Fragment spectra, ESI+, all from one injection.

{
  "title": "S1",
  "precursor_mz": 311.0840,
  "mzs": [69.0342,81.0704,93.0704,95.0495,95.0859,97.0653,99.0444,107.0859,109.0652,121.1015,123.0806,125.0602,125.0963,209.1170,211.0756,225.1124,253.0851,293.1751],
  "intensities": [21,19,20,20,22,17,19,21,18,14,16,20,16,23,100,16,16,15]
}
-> Tentative formulas, best first: C18H16O3P+, score 0.54. Top candidate: [M+H]+ of C18H15O3P. Under C18H16O3P+: peaks explained: 107.0859 C8H11+, 93.0704 C7H9+, 81.0704 C6H9+. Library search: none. Retention time: 2.7 min.

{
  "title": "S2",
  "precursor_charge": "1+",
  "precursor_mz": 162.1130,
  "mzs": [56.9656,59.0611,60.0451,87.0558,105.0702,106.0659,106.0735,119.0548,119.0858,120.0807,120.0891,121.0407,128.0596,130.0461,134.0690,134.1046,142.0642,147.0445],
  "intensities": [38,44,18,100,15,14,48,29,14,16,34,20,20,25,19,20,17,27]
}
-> Best ion formula, uncertain: C7H16NO3+. This scan alone may not settle the call. Some main peaks are unassigned, so the spectrum may be mixed. Retention time: 2.7 min.

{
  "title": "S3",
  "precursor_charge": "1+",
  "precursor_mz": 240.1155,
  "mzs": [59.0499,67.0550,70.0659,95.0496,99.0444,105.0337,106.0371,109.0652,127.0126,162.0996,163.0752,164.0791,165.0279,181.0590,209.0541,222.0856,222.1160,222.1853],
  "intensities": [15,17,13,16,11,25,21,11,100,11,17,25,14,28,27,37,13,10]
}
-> By mass alone: 70.0659 C4H8N+, 67.0550 C5H7+, 59.0499 C3H7O+. No confident formula. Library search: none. Retention time: 2.7 min.

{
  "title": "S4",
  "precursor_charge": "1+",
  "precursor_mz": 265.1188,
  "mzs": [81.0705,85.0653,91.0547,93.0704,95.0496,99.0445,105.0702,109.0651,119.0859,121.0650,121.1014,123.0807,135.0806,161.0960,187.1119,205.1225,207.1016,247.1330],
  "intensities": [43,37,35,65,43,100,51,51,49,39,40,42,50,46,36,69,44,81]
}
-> [M+H]+ of C13H16N2O4, probably Phenylacetylglutamine, NC(=O)CCC(NC(=O)Cc1ccccc1)C(=O)O. Class: Carboxylic acids and derivatives. This scan alone may not settle the call. Confidence 0.73. Retention time: 2.7 min.
Chance of each structure for C13H16N2O4 [M+H]+: Phenylacetylglutamine, NC(=O)CCC(NC(=O)Cc1ccccc1)C(=O)O: 73% | not listed: 27%
Peak formulas, by exact mass: 81.0705 C6H9+ | 85.0653 C5H9O+ | 91.0547 C7H7+ benzyl/tropylium | 93.0704 C7H9+ from *Cc1ccccc1 | 95.0496 C6H7O+ | 99.0445 C5H7O2+ | 105.0702 C8H9+ | 109.0651 C7H9O+ | 119.0859 C9H11+ | 121.0650 C8H9O+ from *C(=O)Cc1ccccc1 | 121.1014 C9H13+ | 123.0807 C8H11O+ | 135.0806 C9H11O+ | 161.0960 C11H13O+ | 207.1016 C12H15O3+ (CH2N2O lost)

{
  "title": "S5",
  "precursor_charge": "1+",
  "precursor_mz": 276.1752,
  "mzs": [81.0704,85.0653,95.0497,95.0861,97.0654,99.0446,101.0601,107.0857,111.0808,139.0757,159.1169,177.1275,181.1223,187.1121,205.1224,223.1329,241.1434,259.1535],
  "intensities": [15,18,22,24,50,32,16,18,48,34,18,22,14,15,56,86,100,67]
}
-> Best ion formula, uncertain: C20H22N+. This spectrum alone may not be enough to confirm it. Some main peaks are unassigned, so the spectrum may be mixed. Retention time: 2.7 min.

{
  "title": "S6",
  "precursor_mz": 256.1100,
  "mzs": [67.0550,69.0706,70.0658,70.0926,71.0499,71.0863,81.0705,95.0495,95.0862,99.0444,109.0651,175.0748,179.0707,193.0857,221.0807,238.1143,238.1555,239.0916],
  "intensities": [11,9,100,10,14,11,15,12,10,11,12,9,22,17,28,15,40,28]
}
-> By mass alone: 95.0862 C7H11+, 81.0705 C6H9+, 71.0863 C5H11+, 71.0499 C4H7O+, 70.0658 C4H8N+, 69.0706 C5H9+, 67.0550 C5H7+. Often a marker: 70.0658 (proline immonium); isomers are possible. No confident formula. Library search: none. Retention time: 2.7 min.

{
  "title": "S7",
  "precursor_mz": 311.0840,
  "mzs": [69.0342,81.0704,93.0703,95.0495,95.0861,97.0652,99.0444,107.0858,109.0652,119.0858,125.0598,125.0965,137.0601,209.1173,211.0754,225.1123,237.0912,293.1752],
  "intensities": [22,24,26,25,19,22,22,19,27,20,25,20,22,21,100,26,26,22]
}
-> Tentative formulas, best first: C18H16O3P+, score 0.57; C19H16ClO2+, score 0.17. Top candidate: [M+H]+ of C18H15O3P. Under C18H16O3P+: fragment formulas: 119.0858 C9H11+, 107.0858 C8H11+, 93.0703 C7H9+, 81.0704 C6H9+. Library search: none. Retention time: 2.7 min.

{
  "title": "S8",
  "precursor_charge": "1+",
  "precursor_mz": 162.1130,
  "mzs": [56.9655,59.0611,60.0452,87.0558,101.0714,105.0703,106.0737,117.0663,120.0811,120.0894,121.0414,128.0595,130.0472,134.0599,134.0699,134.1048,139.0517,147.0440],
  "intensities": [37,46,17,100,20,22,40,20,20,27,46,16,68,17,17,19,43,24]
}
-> Best ion formula, uncertain: C7H16NO3+. Some main peaks are unassigned, so the spectrum may be mixed. Retention time: 2.7 min.

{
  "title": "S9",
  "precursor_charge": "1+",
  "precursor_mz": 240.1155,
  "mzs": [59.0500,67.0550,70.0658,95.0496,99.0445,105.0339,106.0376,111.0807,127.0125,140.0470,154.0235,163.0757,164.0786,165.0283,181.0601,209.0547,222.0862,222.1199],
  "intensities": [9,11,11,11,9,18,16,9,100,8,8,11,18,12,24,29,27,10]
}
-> By mass alone: 70.0658 C4H8N+, 67.0550 C5H7+, 59.0500 C3H7O+. No confident formula. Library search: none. Retention time: 2.7 min.

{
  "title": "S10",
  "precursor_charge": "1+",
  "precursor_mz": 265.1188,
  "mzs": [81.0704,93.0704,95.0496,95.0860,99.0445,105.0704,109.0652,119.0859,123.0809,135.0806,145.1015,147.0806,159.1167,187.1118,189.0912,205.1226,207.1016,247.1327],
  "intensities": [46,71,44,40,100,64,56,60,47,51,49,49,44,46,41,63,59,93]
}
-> [M+H]+ of C13H16N2O4, probably Phenylacetylglutamine, NC(=O)CCC(NC(=O)Cc1ccccc1)C(=O)O. Class: Carboxylic acids and derivatives. This scan alone may not settle the call. Confidence 0.75. Retention time: 2.7 min.
Chance of each structure for C13H16N2O4 [M+H]+: Phenylacetylglutamine, NC(=O)CCC(NC(=O)Cc1ccccc1)C(=O)O: 75% | not listed: 25%
Peak formulas, by exact mass: 81.0704 C6H9+ | 93.0704 C7H9+ from *Cc1ccccc1 | 95.0496 C6H7O+ | 95.0860 C7H11+ | 99.0445 C5H7O2+ | 105.0704 C8H9+ | 109.0652 C7H9O+ | 119.0859 C9H11+ | 123.0809 C8H11O+ | 135.0806 C9H11O+ | 145.1015 C11H13+ | 147.0806 C10H11O+ | 159.1167 C12H15+ | 189.0912 C12H13O2+ (CH4N2O2 lost) | 207.1016 C12H15O3+ (CH2N2O lost)

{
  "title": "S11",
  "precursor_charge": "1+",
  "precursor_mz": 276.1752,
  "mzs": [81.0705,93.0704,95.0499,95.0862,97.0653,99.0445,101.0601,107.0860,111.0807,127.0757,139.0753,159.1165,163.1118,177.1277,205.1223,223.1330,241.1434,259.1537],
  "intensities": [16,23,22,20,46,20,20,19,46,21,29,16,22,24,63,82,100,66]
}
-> Best ion formula, uncertain: C20H22N+. This spectrum alone may not be enough to confirm it. Some main peaks are unassigned, so the spectrum may be mixed. Retention time: 2.7 min.

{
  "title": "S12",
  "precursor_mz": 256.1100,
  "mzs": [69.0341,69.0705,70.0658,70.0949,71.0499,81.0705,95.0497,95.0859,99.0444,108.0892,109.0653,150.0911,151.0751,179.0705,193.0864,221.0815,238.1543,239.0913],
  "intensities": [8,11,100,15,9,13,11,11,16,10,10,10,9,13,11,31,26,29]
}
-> By mass alone: 95.0859 C7H11+, 95.0497 C6H7O+, 81.0705 C6H9+, 71.0499 C4H7O+, 70.0658 C4H8N+, 69.0705 C5H9+, 69.0341 C4H5O+. Often a marker: 70.0658 (proline immonium); isomers are possible. No confident formula. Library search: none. Retention time: 2.7 min.

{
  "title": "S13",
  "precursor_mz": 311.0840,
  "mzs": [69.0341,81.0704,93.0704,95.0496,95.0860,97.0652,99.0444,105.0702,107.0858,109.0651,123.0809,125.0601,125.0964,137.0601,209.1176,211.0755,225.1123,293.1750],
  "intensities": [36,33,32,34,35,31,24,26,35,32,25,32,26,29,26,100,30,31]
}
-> By mass alone: 107.0858 C8H11+, 105.0702 C8H9+, 95.0860 C7H11+, 93.0704 C7H9+, 81.0704 C6H9+, 69.0341 C4H5O+. Tentative formulas, best first: C19H16ClO2+, score 0.18. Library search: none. Retention time: 2.7 min.

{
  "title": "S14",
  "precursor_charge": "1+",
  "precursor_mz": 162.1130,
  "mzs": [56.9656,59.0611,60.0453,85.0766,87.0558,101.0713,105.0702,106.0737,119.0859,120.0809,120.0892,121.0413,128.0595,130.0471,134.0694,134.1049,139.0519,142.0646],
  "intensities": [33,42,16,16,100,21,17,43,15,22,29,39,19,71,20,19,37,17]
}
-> Best ion formula, uncertain: C7H16NO3+. Some main peaks are unassigned, so the spectrum may be mixed. Retention time: 2.7 min.

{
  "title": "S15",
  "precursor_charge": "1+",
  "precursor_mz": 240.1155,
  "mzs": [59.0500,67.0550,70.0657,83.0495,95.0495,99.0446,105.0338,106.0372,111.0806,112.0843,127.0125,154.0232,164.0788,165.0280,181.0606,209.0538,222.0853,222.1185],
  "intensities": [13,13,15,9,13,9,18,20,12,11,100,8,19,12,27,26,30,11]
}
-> By mass alone: 70.0657 C4H8N+, 67.0550 C5H7+, 59.0500 C3H7O+. No confident formula. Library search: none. Retention time: 2.7 min.

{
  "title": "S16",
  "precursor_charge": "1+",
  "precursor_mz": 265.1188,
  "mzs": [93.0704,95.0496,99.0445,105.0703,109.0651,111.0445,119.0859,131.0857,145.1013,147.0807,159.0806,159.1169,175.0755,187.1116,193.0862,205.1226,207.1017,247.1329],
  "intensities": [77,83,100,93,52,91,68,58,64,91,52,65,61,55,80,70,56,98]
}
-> [M+H]+ of C13H16N2O4, probably Phenylacetylglutamine, NC(=O)CCC(NC(=O)Cc1ccccc1)C(=O)O. Class: Carboxylic acids and derivatives. This scan alone may not settle the call. Confidence 0.72. Retention time: 2.7 min.
Chance of each structure for C13H16N2O4 [M+H]+: Phenylacetylglutamine, NC(=O)CCC(NC(=O)Cc1ccccc1)C(=O)O: 72% | not listed: 28%
Peak formulas, by exact mass: 93.0704 C7H9+ from *Cc1ccccc1 | 95.0496 C6H7O+ | 99.0445 C5H7O2+ | 105.0703 C8H9+ | 109.0651 C7H9O+ | 111.0445 C6H7O2+ | 119.0859 C9H11+ | 131.0857 C10H11+ | 145.1013 C11H13+ | 147.0807 C10H11O+ | 159.0806 C11H11O+ | 159.1169 C12H15+ | 175.0755 C11H11O2+ (C2H6N2O2 lost) | 193.0862 C11H13O3+ (C2H4N2O lost) | 207.1017 C12H15O3+ (CH2N2O lost)

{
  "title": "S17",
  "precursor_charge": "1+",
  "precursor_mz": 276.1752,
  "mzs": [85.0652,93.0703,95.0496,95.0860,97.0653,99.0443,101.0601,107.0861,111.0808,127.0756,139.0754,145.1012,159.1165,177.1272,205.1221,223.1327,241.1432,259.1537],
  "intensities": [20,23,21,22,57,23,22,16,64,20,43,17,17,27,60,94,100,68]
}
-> Best ion formula, uncertain: C20H22N+. This spectrum alone may not be enough to confirm it. Some main peaks are unassigned, so the spectrum may be mixed. Retention time: 2.7 min.

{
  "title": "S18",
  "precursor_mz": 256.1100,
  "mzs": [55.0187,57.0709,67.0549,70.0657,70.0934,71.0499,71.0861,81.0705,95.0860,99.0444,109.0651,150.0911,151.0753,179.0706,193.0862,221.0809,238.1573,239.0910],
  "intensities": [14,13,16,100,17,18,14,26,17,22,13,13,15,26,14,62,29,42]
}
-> Probably not a sample metabolite as such: iron adduct ion, FeC10H25O2Na+. This scan alone may not settle the call. Confidence 0.79. Retention time: 2.7 min.

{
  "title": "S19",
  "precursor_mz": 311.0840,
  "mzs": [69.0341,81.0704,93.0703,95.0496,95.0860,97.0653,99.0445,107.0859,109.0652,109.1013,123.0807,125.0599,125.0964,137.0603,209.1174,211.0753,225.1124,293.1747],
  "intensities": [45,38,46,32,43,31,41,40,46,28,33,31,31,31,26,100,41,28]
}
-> By mass alone: 109.1013 C8H13+, 107.0859 C8H11+, 95.0860 C7H11+, 93.0703 C7H9+, 81.0704 C6H9+, 69.0341 C4H5O+. No confident formula. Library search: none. Retention time: 2.7 min.

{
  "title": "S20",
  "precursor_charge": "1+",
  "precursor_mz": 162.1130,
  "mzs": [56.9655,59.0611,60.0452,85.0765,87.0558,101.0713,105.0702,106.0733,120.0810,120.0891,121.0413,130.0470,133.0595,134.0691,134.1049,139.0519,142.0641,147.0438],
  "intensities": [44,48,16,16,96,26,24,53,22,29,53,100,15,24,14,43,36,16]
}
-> Best ion formula, uncertain: C7H16NO3+. Some main peaks are unassigned, so the spectrum may be mixed. Retention time: 2.7 min.

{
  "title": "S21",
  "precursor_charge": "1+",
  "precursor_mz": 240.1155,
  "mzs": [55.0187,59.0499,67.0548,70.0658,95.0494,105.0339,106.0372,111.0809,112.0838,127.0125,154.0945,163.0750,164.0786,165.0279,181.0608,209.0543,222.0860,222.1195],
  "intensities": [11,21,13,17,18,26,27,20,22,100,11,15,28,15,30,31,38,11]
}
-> By mass alone: 70.0658 C4H8N+, 67.0548 C5H7+, 59.0499 C3H7O+, 55.0187 C3H3O+. Often a marker: 70.0658 (proline immonium); isomers are possible. No confident formula. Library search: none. Retention time: 2.7 min.

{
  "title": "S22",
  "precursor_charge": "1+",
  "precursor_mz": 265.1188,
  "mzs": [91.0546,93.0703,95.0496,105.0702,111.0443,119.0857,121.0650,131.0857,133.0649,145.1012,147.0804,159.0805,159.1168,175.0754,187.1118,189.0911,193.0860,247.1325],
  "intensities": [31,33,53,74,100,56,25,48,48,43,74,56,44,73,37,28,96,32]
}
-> [M+H]+ of C13H16N2O4, probably Phenylacetylglutamine, NC(=O)CCC(NC(=O)Cc1ccccc1)C(=O)O. Class: Carboxylic acids and derivatives. This scan alone may not settle the call. Confidence 0.72. Retention time: 2.7 min.
Chance of each structure for C13H16N2O4 [M+H]+: Phenylacetylglutamine, NC(=O)CCC(NC(=O)Cc1ccccc1)C(=O)O: 72% | not listed: 28%
Peak formulas, by exact mass: 91.0546 C7H7+ benzyl/tropylium | 93.0703 C7H9+ from *Cc1ccccc1 | 95.0496 C6H7O+ | 105.0702 C8H9+ | 111.0443 C6H7O2+ | 119.0857 C9H11+ | 121.0650 C8H9O+ from *C(=O)Cc1ccccc1 | 131.0857 C10H11+ | 133.0649 C9H9O+ | 145.1012 C11H13+ | 147.0804 C10H11O+ | 159.0805 C11H11O+ | 159.1168 C12H15+ | 175.0754 C11H11O2+ (C2H6N2O2 lost) | 189.0911 C12H13O2+ (CH4N2O2 lost) | 193.0860 C11H13O3+ (C2H4N2O lost)

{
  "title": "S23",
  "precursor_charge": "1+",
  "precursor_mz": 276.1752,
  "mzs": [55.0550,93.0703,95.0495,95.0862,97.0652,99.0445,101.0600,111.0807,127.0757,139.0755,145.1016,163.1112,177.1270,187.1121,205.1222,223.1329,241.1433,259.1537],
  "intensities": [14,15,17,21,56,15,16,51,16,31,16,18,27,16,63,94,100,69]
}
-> Best ion formula, uncertain: C20H22N+. This spectrum alone may not be enough to confirm it. Some main peaks are unassigned, so the spectrum may be mixed. Retention time: 2.7 min.

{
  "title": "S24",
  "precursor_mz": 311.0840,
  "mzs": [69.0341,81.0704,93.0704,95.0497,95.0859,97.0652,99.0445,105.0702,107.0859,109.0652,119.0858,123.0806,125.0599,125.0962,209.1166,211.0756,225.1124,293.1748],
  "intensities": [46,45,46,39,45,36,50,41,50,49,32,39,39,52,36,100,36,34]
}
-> By mass alone: 119.0858 C9H11+, 107.0859 C8H11+, 105.0702 C8H9+, 95.0859 C7H11+, 93.0704 C7H9+, 81.0704 C6H9+, 69.0341 C4H5O+. Tentative formulas, best first: C19H16ClO2+, score 0.16. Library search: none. Retention time: 2.7 min.

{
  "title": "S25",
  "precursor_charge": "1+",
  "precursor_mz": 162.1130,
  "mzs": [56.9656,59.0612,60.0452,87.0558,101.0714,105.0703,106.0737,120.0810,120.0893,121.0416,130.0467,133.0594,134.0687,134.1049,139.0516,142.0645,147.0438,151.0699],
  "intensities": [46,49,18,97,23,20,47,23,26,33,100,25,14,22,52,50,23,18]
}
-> Best ion formula, uncertain: C7H16NO3+. Some main peaks are unassigned, so the spectrum may be mixed. Retention time: 2.7 min.

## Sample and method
Source given for the study: chemicals
Mass spectrometer: Q Exactive Plus
Dose: 1 uM
Time: 45 min
Material: phenylacetyl L-glutamine
Setting: Metal surface
Project: Swabbing Project Massive Documents data
